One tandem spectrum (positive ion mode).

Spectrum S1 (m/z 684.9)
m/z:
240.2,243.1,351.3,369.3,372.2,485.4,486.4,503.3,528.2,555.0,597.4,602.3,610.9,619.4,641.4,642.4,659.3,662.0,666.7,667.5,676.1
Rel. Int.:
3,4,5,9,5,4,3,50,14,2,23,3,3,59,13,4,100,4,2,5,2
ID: Reads as multiply charged ion. This ion alone may not settle the call. Retention 41.3 min. Collision energy 35.

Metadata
Listed for the study as a whole: food metagenome, blank sample
MS platform: LTQ-FT (Thermo Fisher Scientific)
Sample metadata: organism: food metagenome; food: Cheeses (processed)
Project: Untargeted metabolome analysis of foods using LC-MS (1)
